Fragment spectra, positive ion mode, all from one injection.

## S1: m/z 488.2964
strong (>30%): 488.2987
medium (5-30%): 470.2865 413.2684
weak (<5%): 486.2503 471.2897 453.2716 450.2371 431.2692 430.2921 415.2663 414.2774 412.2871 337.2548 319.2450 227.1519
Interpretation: Tentatively glycocholic acid, CC(CCC(=O)NCC(=O)O)C1CCC2C3C(O)CC4CC(O)CCC4(C)C3CC(O)C12C (C26H43NO6, [M+Na]+). Retention 1.4 min.
Chance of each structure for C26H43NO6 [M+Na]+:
- glycocholic acid, CC(CCC(=O)NCC(=O)O)C1CCC2C3C(O)CC4CC(O)CCC4(C)C3CC(O)C12C 57%
- CC(CCC(=O)NCC(=O)O)C1CCC2C3CC(O)C4CC(O)CCC4(C)C3CC(O)C12C 4%
- none of these 39%
Peaks:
- 488.2987: C26H43NNaO6+ (precursor)
- 470.2865: C26H41NNaO5+ loss of H2O
- 412.2871: C26H38NO3+ loss of H5NaO3

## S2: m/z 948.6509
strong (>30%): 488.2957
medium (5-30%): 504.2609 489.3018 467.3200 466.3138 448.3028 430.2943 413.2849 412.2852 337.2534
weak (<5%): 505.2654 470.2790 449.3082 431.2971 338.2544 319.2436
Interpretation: Tentatively glycocholic acid, CC(CCC(=O)NCC(=O)O)C1CCC2C3C(O)CC4CC(O)CCC4(C)C3CC(O)C12C (C26H43NO6, [2M+NH4]+). Class: Steroids and steroid derivatives. This ion alone may not settle the call. Retention 1.5 min.
Peaks:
- 337.2534: C24H33O+

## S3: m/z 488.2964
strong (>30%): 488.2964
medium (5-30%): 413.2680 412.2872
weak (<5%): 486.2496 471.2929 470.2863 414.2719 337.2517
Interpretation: Tentatively glycocholic acid, CC(CCC(=O)NCC(=O)O)C1CCC2C3C(O)CC4CC(O)CCC4(C)C3CC(O)C12C (C26H43NO6, [M+Na]+). Class: Steroids and steroid derivatives. Retention 1.6 min.
Chance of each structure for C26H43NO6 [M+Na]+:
- glycocholic acid, CC(CCC(=O)NCC(=O)O)C1CCC2C3C(O)CC4CC(O)CCC4(C)C3CC(O)C12C 58%
- CC(CCC(=O)NCC(=O)O)C1CCC2C3CC(O)C4CC(O)CCC4(C)C3CC(O)C12C 4%
- none of these 38%
Peaks:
- 488.2964: C26H43NNaO6+ (precursor)
- 470.2863: C26H41NNaO5+ loss of H2O
- 412.2872: C26H38NO3+ loss of H5NaO3

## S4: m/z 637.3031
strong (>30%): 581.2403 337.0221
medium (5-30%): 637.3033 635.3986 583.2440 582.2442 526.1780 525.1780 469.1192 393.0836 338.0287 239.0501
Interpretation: Best ion formula, uncertain: C33H51O8P2+. Retention 4.2 min.
Chance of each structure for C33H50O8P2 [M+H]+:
- CC(C)(C)c1ccc(OP2(=O)OCC3(CO2)COP(=O)(Oc2ccc(C(C)(C)C)cc2C(C)(C)C)OC3)c(C(C)(C)C)c1 47%
- none of these 53%
Peaks:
- 637.3033: C33H51O8P2+ (precursor)
- 581.2403: C29H43O8P2+ loss of C4H8
- 525.1780: C25H35O8P2+
- 469.1192: C21H27O8P2+
- 393.0836: C15H23O8P2+

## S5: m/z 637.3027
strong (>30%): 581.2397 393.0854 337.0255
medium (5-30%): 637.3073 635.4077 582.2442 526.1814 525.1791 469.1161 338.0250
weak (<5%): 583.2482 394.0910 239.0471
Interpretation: Best ion formula, uncertain: C33H51O8P2+. Retention 4.3 min.
Chance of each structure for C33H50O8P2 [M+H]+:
- CC(C)(C)c1ccc(OP2(=O)OCC3(CO2)COP(=O)(Oc2ccc(C(C)(C)C)cc2C(C)(C)C)OC3)c(C(C)(C)C)c1 47%
- none of these 53%
Peaks:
- 637.3073: C33H51O8P2+ (precursor)
- 581.2397: C29H43O8P2+ loss of C4H8
- 525.1791: C25H35O8P2+
- 469.1161: C21H27O8P2+
- 393.0854: C15H23O8P2+

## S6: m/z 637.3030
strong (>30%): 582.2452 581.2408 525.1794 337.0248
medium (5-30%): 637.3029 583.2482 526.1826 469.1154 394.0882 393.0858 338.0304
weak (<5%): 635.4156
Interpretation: Best ion formula, uncertain: C33H51O8P2+. Retention 4.3 min.
Chance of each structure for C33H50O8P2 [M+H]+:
- CC(C)(C)c1ccc(OP2(=O)OCC3(CO2)COP(=O)(Oc2ccc(C(C)(C)C)cc2C(C)(C)C)OC3)c(C(C)(C)C)c1 47%
- none of these 53%
Peaks:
- 637.3029: C33H51O8P2+ (precursor)
- 581.2408: C29H43O8P2+ loss of C4H8
- 525.1794: C25H35O8P2+
- 469.1154: C21H27O8P2+
- 393.0858: C15H23O8P2+

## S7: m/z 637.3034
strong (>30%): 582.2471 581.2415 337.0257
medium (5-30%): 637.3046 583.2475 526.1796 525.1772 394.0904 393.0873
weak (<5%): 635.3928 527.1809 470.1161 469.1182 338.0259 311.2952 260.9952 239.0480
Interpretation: Best ion formula, uncertain: C33H51O8P2+. Retention 4.5 min.
Chance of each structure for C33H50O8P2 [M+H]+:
- CC(C)(C)c1ccc(OP2(=O)OCC3(CO2)COP(=O)(Oc2ccc(C(C)(C)C)cc2C(C)(C)C)OC3)c(C(C)(C)C)c1 47%
- none of these 53%
Peaks:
- 637.3046: C33H51O8P2+ (precursor)
- 581.2415: C29H43O8P2+ loss of C4H8
- 525.1772: C25H35O8P2+
- 469.1182: C21H27O8P2+
- 393.0873: C15H23O8P2+

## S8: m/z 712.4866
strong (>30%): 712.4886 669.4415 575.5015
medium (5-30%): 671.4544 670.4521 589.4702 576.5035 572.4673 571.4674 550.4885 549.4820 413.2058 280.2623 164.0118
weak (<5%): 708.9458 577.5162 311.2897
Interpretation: C37H72NNaO8P+; most likely C37H72NO8P as [M+Na]+. No structure assigned. Class: Glycerophospholipids. Retention 4.9 min.
Peaks:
- 712.4886: C37H72NNaO8P+ (precursor)
- 669.4415: C35H67NaO8P+ loss of C2H5N
- 577.5162: C35H70NaO4+
- 575.5015: C35H68NaO4+
- 571.4674: C35H64NaO4+
- 413.2058: C19H35NaO6P+

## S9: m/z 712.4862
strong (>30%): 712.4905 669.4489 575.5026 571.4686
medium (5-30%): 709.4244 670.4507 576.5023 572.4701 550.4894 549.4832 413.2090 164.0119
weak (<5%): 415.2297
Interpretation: C37H72NNaO8P+; most likely C37H72NO8P as [M+Na]+. No structure assigned. Class: Glycerophospholipids. Retention 5.0 min.
Peaks:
- 712.4905: C37H72NNaO8P+ (precursor)
- 669.4489: C35H67NaO8P+ loss of C2H5N
- 575.5026: C35H68NaO4+
- 571.4686: C35H64NaO4+
- 413.2090: C19H35NaO6P+

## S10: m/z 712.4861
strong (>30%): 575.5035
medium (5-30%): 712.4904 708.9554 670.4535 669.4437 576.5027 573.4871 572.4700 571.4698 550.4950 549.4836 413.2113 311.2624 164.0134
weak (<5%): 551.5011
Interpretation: C37H72NNaO8P+; most likely C37H72NO8P as [M+Na]+. No structure assigned. Class: Glycerophospholipids. Retention 5.1 min.
Peaks:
- 712.4904: C37H72NNaO8P+ (precursor)
- 669.4437: C35H67NaO8P+ loss of C2H5N
- 576.5027: C36H66NO4+
- 575.5035: C35H68NaO4+
- 573.4871: C35H66NaO4+
- 571.4698: C35H64NaO4+

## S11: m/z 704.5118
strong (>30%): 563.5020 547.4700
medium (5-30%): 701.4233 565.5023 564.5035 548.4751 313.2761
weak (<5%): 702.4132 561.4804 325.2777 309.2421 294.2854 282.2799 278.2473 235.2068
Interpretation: Candidate ion formulas, none certain: C41H70NO8+ (score 0.19, explains 87%). Retention 5.3 min.

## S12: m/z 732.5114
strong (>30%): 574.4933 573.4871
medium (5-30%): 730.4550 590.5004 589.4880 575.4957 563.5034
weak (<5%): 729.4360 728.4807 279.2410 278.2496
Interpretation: Candidate ion formulas, none certain: C42H70NO9+ (score 0.09, explains 79%). Retention 5.4 min.

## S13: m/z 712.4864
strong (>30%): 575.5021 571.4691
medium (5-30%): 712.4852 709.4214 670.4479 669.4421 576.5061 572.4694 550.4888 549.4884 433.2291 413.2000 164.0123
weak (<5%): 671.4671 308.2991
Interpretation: C37H72NNaO8P+; most likely C37H72NO8P as [M+Na]+. No structure assigned. Class: Glycerophospholipids. Retention 5.6 min.
Peaks:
- 712.4852: C37H72NNaO8P+ (precursor)
- 670.4479: C34H66NNaO8P+ loss of C3H6
- 669.4421: C35H67NaO8P+ loss of C2H5N
- 575.5021: C35H68NaO4+
- 571.4691: C35H64NaO4+
- 433.2291: C19H39NaO7P+

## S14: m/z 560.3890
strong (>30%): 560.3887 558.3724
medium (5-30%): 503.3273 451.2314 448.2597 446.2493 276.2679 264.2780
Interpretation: Candidate ion formulas, none certain: C33H55NO4P+ (score 0.14, explains 79%). Retention 5.6 min.

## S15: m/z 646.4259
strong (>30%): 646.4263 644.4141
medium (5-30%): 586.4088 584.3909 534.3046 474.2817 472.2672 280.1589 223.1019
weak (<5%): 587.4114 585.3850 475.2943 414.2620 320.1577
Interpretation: Best ion formula, uncertain: C35H61NNaO8+. A better scan would help confirm this. Retention 5.7 min.

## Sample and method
Source: Pseudomonas fluorescens
Acquired on: micrOTOF-Q II
Sample: method: micrOTOF-Q II; material: bacterial culture extract
Project: 370 UK Pseudomonas
